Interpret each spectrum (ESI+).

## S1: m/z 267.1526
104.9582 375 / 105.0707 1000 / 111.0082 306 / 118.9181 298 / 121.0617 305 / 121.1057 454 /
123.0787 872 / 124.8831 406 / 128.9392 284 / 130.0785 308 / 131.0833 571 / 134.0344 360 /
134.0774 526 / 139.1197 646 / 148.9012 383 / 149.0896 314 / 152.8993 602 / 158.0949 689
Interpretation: The ion at 134.0774 would be the monomer if this is a proton-bound dimer. Small ions: 105.0707 C8H9+. Formula: undetermined. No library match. It comes off at 12.5 min.

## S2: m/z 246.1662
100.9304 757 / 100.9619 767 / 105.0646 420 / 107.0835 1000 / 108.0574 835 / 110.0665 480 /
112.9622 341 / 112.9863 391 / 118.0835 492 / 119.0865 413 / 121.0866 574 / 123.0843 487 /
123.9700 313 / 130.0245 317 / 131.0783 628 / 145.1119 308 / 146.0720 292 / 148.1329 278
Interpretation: Small ions: 148.1329 C7H18NO2+, 121.0866 C5H13O3+. Formula: undetermined. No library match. It comes off at 12.5 min.

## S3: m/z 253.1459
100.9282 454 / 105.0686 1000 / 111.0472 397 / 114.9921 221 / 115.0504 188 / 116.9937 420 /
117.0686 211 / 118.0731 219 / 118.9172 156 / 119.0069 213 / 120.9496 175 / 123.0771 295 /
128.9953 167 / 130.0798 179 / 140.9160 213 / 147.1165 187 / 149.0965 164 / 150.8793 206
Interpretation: Small ions: 147.1165 C11H15+. Formula: undetermined. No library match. It comes off at 12.5 min.

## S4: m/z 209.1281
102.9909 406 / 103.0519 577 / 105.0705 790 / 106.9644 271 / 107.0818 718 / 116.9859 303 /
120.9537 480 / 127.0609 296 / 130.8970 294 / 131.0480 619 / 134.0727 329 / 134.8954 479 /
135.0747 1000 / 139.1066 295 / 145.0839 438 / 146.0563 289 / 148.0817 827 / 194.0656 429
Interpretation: Tentative composition C11H17N2O2+. A better scan would help confirm this. Some main peaks are unassigned, so the spectrum may be mixed. It comes off at 12.6 min.

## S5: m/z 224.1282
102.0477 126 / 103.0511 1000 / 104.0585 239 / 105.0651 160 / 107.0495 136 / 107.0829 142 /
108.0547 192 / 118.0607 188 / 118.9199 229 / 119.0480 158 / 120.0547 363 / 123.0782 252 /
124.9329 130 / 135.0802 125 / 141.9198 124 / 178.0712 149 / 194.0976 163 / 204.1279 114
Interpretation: Tentative composition C12H18NO3+. Some main peaks are unassigned, so the spectrum may be mixed. It comes off at 12.6 min.

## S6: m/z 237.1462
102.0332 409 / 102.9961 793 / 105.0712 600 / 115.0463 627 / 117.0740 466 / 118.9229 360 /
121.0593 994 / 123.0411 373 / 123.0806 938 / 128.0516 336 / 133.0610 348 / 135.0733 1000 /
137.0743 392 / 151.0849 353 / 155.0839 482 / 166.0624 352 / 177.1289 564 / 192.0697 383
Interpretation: Formula: undetermined. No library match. It comes off at 12.7 min.

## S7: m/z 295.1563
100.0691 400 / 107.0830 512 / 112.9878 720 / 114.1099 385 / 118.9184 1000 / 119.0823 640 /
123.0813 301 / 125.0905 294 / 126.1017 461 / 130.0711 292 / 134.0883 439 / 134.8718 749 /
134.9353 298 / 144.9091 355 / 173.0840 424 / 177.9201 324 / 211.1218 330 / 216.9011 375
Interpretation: Formula: undetermined. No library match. It comes off at 12.8 min.

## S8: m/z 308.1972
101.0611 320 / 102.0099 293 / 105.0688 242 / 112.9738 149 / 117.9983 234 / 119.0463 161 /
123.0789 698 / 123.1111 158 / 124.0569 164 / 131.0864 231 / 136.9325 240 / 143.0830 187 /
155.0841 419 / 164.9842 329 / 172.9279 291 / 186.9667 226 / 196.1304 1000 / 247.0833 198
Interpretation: Tentative composition C16H26N3O3+. A better scan would help confirm this. Some main peaks are unassigned, so the spectrum may be mixed. It comes off at 12.8 min.

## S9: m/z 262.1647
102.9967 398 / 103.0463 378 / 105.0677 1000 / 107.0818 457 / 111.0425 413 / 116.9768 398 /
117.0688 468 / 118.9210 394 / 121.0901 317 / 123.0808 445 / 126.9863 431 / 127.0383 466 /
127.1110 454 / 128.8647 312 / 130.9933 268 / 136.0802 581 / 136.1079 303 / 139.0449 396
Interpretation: Formula: undetermined. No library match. It comes off at 12.9 min.

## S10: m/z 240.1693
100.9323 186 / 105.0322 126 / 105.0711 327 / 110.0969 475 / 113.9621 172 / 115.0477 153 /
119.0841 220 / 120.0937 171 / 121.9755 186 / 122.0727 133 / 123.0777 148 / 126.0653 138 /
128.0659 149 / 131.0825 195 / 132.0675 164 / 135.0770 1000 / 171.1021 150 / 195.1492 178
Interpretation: Small ions: 110.0969 C7H12N+. Formula: undetermined. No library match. It comes off at 12.9 min.

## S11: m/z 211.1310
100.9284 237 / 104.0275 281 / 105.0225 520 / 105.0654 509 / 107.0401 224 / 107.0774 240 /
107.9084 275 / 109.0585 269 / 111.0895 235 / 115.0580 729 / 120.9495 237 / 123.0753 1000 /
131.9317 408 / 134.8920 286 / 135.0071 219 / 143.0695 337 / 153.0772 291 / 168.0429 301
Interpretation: Losses from the precursor: C5H8 to 143.0695. Formula: undetermined. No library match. It comes off at 12.9 min.

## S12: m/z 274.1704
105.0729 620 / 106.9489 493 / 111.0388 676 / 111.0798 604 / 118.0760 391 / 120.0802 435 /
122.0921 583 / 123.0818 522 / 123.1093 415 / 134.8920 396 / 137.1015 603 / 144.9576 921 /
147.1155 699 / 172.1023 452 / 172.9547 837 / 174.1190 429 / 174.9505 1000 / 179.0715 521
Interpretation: Formula: undetermined. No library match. It comes off at 13.0 min.

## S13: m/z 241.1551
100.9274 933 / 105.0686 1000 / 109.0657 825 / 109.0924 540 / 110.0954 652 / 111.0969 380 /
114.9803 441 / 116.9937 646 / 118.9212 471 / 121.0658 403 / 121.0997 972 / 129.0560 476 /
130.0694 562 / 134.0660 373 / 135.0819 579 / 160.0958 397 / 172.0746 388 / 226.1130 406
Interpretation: Tentative composition C12H21N2O3+. Some main peaks are unassigned, so the spectrum may be mixed. It comes off at 13.0 min.

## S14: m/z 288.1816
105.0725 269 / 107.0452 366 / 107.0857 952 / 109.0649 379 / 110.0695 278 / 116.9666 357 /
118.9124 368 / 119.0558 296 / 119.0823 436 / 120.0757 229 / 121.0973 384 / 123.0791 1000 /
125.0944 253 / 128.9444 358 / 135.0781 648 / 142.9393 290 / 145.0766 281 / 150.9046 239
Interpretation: Tentative composition C14H26NO5+. A better scan would help confirm this. Some main peaks are unassigned, so the spectrum may be mixed. It comes off at 13.0 min.

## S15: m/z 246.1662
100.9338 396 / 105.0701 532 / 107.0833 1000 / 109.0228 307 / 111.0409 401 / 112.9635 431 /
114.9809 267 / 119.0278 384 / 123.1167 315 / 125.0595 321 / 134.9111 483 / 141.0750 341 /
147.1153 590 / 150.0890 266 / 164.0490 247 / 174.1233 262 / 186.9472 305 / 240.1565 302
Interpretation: Formula: undetermined. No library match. It comes off at 13.1 min.

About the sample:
Listed for the study as a whole: rat, mouse
Instrument: 6530 QTOF/MS
Preparation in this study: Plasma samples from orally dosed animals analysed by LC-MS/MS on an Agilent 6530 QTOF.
Time: 1 h
Material: plasma
Title: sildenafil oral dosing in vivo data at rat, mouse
